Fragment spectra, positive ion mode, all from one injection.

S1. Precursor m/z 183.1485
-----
81.0698=463 C6H9+
85.0646=1006 C5H9O+ (loss of C5H10N2)
95.0853=1552 C7H11+ (loss of C3H8N2O)
100.0754=1290 C5H10NO+ (loss of C5H9N)
107.0853=839 C8H11+ (loss of C2H8N2O)
109.1009=1108 C8H13+ (loss of C2H6N2O)
113.9634=1827
123.0800=582 C8H11O+ (loss of C2H8N2)
131.9737=844
137.0957=529 C9H13O+ (loss of CH6N2)
140.1429=569 C9H18N+ (loss of HNCO)
141.9582=474
151.0750=1019
156.1379=10000 C9H18NO+ (loss of HCN)
159.9687=635
183.1486=5947 precursor
-----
C10H19N2O+; most likely C10H18N2O as [M+H]+. No structure assigned. Elutes at 164 s.

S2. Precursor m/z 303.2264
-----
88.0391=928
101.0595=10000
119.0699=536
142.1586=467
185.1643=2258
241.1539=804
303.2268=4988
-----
Fragments with one fitting formula: 119.0699 C5H11O3+, 101.0595 C5H9O2+, 88.0391 C3H6NO2+. Tentative formulas, best first: C15H31N2O4+ 0.47. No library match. Elutes at 152 s.

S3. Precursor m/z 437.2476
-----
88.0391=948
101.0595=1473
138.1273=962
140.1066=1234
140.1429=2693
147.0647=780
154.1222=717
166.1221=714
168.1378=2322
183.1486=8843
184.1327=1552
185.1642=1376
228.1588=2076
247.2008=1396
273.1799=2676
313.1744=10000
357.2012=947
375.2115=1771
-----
Fragments with one fitting formula: 168.1378 C10H18NO+, 166.1221 C10H16NO+, 154.1222 C9H16NO+, 147.0647 C6H11O4+, 140.1429 C9H18N+, 140.1066 C8H14NO+, 138.1273 C9H16N+, 101.0595 C5H9O2+, 88.0391 C3H6NO2+. Formula: undetermined. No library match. Elutes at 156 s.

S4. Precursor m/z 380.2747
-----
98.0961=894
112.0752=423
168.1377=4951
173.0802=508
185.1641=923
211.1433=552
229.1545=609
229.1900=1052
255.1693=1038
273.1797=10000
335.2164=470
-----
Fragments with one fitting formula: 173.0802 C8H13O4+, 168.1377 C10H18NO+, 98.0961 C6H12N+. Formula: undetermined. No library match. Elutes at 161 s.

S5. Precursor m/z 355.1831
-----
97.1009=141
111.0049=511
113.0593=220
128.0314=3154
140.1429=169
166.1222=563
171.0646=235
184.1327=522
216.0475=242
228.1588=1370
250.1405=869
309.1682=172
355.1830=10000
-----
Fragments with one fitting formula: 171.0646 C8H11O4+, 166.1222 C10H16NO+, 140.1429 C9H18N+, 113.0593 C6H9O2+. Formula: undetermined. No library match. Elutes at 179 s.

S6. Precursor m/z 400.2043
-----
88.0392=187 C3H6NO2+
185.1644=127 C10H21N2O+
215.0911=132 C10H15O5+
269.1827=1093 C12H26N2NaO3+
277.1524=131 C13H22N2NaO3+
278.1940=135
313.1720=1207 C13H26N2NaO5+ (loss of C3H5NO2)
338.2141=439
339.1883=3142 C15H28N2NaO5+ (loss of CH3NO2)
400.2045=10000 precursor
-----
Best ion formula, uncertain: C16H31N3NaO7+. This ion alone may not settle the call. Elutes at 168 s.

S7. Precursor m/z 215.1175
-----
97.1009=1406
125.0957=675
143.1063=1104
174.0909=10000 C11H12NO+ (loss of C2H3N)
187.1323=441
215.1157=3850 precursor
-----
Best ion formula, uncertain: C13H15N2O+. Elutes at 156 s.

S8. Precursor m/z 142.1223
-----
83.0854=679 C6H11+ (loss of C2H5NO)
84.0806=88 C5H10N+ (loss of C3H6O)
86.0599=85 C4H8NO+ (loss of C4H8)
86.0964=96 C5H12N+ (loss of C3H4O)
90.9475=141
96.0886=71
97.1009=1465 C7H13+ (loss of CH3NO)
98.0960=80 C6H12N+ (loss of C2H4O)
100.1117=60 C6H14N+ (loss of C2H2O)
113.9634=287
114.1274=708 C7H16N+ (loss of CO)
124.1117=519 C8H14N+ (loss of H2O)
125.0956=152 C8H13O+ (loss of NH3)
125.1323=70
131.9738=131
142.1223=10000 precursor
-----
Best ion formula, uncertain: C8H16NO+. A better scan would help confirm this. Elutes at 149 s.

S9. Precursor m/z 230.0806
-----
139.1112=271
167.1061=921
187.0621=1855 C11H9NO2+•
202.0855=5649 C12H12NO2+ (loss of CO)
230.0805=10000 precursor
-----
C13H12NO3+; most likely C13H11NO3 as [M+H]+. No structure assigned. Elutes at 148 s.

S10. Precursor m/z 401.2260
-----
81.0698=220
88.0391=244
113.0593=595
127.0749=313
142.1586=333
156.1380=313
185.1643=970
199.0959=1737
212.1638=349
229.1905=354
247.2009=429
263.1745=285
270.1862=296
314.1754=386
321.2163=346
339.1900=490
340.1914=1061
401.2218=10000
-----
Fragments with one fitting formula: 156.1380 C9H18NO+, 142.1586 C9H20N+, 127.0749 C7H11O2+, 113.0593 C6H9O2+, 88.0391 C3H6NO2+, 81.0698 C6H9+. Formula: undetermined. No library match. Elutes at 167 s.

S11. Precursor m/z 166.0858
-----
81.0698=511 C6H9+ (loss of C3H3NO2)
94.0649=788 C6H8N+ (loss of C3H4O2)
124.0753=441 C7H10NO+ (loss of C2H2O)
138.0545=10000 C7H8NO2+ (loss of C2H4)
138.1272=933
166.0859=6733 precursor
-----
Tentatively benzocaine, CCOC(=O)c1ccc(N)cc1 (C9H11NO2, [M+H]+). Elutes at 173 s.
Possible structures for C9H11NO2 [M+H]+ (probability): benzocaine, CCOC(=O)c1ccc(N)cc1 (0.66); Ethyl 3-aminobenzoate, CCOC(=O)c1cccc(N)c1 (0.10); something else (0.24)

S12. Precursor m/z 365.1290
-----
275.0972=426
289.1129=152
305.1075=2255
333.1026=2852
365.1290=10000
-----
Mass differences fit CH4O to 333.1026, C2H4O2 to 305.1075. Tentative formulas, best first: C22H22O3P+ 0.61. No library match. Elutes at 173 s.

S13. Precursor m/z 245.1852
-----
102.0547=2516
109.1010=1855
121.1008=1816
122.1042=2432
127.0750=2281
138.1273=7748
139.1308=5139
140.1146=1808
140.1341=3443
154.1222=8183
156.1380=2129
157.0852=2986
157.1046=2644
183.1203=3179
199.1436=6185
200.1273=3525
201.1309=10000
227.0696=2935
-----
Mass differences fit C2H7N to 200.1273, C2H6O to 199.1436, C3H9NO2 to 154.1222. Fragments with one fitting formula: 157.0852 C8H13O3+, 156.1380 C9H18NO+, 154.1222 C9H16NO+, 138.1273 C9H16N+, 127.0750 C7H11O2+, 121.1008 C9H13+, 109.1010 C8H13+, 102.0547 C4H8NO2+. Formula: undetermined. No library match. Elutes at 168 s.

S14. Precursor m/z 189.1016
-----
94.0649=4250 C6H8N+ (loss of C5H5NO)
106.0648=2472 C7H8N+ (loss of C4H5NO)
118.0647=5000 C8H8N+ (loss of C3H5NO)
136.0753=10000 C8H10NO+ (piece *N(C(C)=O)c1ccccc1)
189.1017=1453 precursor
-----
Likely N-(2-cyanoethyl)-N-phenylacetamide, CC(=O)N(CCC#N)c1ccccc1 (C11H12N2O, [M+H]+). Elutes at 153 s.
Possible structures for C11H12N2O [M+H]+ (probability): N-(2-cyanoethyl)-N-phenylacetamide, CC(=O)N(CCC#N)c1ccccc1 (0.72); something else (0.28)

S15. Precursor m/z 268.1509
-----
111.0050=3979 C3H4NaO3+
129.0154=186 C3H6NaO4+
132.0804=161 C9H10N+
150.0546=269
162.1250=610 C9H17NNa+
178.0858=2094
245.1053=411
250.1423=505
268.1510=10000 precursor
-----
Best ion formula, uncertain: C12H23NNaO4+. Elutes at 180 s.

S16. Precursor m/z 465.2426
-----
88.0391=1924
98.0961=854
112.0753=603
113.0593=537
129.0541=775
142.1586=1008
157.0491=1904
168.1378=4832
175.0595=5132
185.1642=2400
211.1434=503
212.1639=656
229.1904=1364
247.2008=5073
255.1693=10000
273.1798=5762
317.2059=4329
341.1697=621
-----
Fragments with one fitting formula: 168.1378 C10H18NO+, 157.0491 C7H9O4+, 142.1586 C9H20N+, 129.0541 C6H9O3+, 113.0593 C6H9O2+, 112.0753 C6H10NO+, 98.0961 C6H12N+, 88.0391 C3H6NO2+. Formula: undetermined. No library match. Elutes at 175 s.

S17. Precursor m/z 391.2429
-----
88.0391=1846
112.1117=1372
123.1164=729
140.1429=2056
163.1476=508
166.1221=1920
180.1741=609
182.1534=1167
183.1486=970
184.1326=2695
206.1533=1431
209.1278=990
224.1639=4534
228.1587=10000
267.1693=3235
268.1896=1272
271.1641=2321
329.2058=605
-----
Tentative formulas, best first: C18H35N2O7+ 0.86. If right, neutral C18H34N2O7, [M+H]+. If C18H35N2O7+: assigned ions: 329.2058 C16H29N2O5+, 271.1641 C13H23N2O4+, 268.1896 C15H26NO3+, 228.1587 C12H22NO3+, 224.1639 C13H22NO2+, 209.1278 C11H17N2O2+, 206.1533 C13H20NO+, 184.1326 C10H18NO2+, 183.1486 C10H19N2O+, 182.1534 C11H20NO+, 180.1741 C12H22N+, 166.1221 C10H16NO+, 163.1476 C12H19+, 140.1429 C9H18N+, 123.1164 C9H15+, 112.1117 C7H14N+, 88.0391 C3H6NO2+. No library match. Elutes at 159 s.

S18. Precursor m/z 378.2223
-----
88.0391=10000 C3H6NO2+
106.0496=575 C3H8NO3+
168.1379=1273 C10H18NO+
255.1695=1285 C13H23N2O3+
273.1799=1277 C13H25N2O4+
317.2060=1171 C15H29N2O5+ (loss of CH3NO2)
-----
C16H32N3O7+; most likely C16H31N3O7 as [M+H]+. No structure assigned. Elutes at 168 s.

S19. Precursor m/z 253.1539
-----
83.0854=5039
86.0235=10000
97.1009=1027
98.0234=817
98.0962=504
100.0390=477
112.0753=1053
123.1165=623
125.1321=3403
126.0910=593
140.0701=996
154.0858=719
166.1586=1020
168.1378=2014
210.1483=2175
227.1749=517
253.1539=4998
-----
Mass differences fit HNCO to 210.1483. Tentative formulas, best first: C13H21N2O3+ 0.76. If right, neutral C13H20N2O3, [M+H]+. If C13H21N2O3+: peaks explained: 210.1483 C12H20NO2+, 168.1378 C10H18NO+, 166.1586 C11H20N+, 154.0858 C8H12NO2+, 140.0701 C7H10NO2+, 126.0910 C7H12NO+, 125.1321 C9H17+, 123.1165 C9H15+, 112.0753 C6H10NO+, 100.0390 C4H6NO2+, 98.0962 C6H12N+, 98.0234 C4H4NO2+, 97.1009 C7H13+, 86.0235 C3H4NO2+, 83.0854 C6H11+. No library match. Elutes at 157 s.

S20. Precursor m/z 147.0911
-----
93.0571=1945 C6H7N+•
106.0648=10000 C7H8N+ (loss of C2H3N)
147.0912=1003 precursor
-----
Ion formula C9H11N2+; adduct and structure open. Elutes at 163 s.

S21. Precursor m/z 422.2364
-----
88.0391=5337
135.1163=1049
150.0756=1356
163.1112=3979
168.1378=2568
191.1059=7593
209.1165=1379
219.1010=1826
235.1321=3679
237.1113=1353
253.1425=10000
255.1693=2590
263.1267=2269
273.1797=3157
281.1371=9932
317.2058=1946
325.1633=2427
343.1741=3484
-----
Ion formula C19H36NO9+; adduct and structure open. Elutes at 170 s.

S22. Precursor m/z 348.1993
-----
76.0393=1349
97.1009=3806 C7H13+
121.1008=1360 C9H13+
138.1273=3430
139.1113=1144 C9H15O+
140.1065=2229
156.1379=4678 C9H18NO+
168.1378=1672 C10H18NO+
182.1170=2808 C10H16NO2+
196.1689=3953 C12H22NO+
200.1275=2559 C10H18NO3+
214.1795=5396 C12H24NO2+
222.1483=2050 C13H20NO2+
224.1639=10000 C13H22NO2+
240.1587=4465 C13H22NO3+
250.1430=1650 C14H20NO3+ (loss of C2H10O4)
268.1533=8384 C14H22NO4+ (loss of C2H8O3)
269.1487=1255
-----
Best ion formula, uncertain: C16H30NO7+. A better scan would help confirm this. Elutes at 156 s.

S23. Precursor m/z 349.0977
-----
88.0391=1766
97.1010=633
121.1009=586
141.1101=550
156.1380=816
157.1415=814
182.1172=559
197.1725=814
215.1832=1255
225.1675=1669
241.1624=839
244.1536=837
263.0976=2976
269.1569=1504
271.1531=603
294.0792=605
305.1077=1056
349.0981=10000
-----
Mass differences fit CO2 to 305.1077, C3H2O3 to 263.0976. Fragments with one fitting formula: 121.1009 C9H13+, 97.1010 C7H13+, 88.0391 C3H6NO2+. Formula: undetermined. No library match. Elutes at 155 s.

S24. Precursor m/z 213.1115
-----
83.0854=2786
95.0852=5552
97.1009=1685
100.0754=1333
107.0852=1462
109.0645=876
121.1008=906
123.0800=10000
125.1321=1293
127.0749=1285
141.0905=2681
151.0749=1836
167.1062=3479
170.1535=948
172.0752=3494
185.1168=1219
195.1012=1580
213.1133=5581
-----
Mass differences fit H2O to 195.1012, CO to 185.1168, CH2O2 to 167.1062. Fragments with one fitting formula: 167.1062 C10H15O2+, 151.0749 C9H11O2+, 141.0905 C8H13O2+, 127.0749 C7H11O2+, 125.1321 C9H17+, 123.0800 C8H11O+, 121.1008 C9H13+, 109.0645 C7H9O+, 107.0852 C8H11+, 97.1009 C7H13+, 95.0852 C7H11+, 83.0854 C6H11+. Formula: undetermined. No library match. Elutes at 154 s.

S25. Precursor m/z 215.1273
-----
97.1009=2734 C7H13+
125.0957=1334 C8H13O+ (loss of C3H6O3)
143.1063=5288 C8H15O2+ (loss of C3H4O2)
169.1221=491 C10H17O2+ (loss of CH2O2)
174.0909=10000
187.1323=1371 C10H19O3+ (loss of CO)
-----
C11H19O4+; most likely C11H18O4 as [M+H]+. No structure assigned. A better scan would help confirm this. Elutes at 148 s.

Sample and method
Species: Homo sapiens
Mass spectrometer: Q Exactive
Method: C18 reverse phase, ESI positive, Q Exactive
Extract: methanol-water (1:1)
Material: tooth powder
Clinical group: no disease reported
Data set: phase2 1000 teeth
Accession: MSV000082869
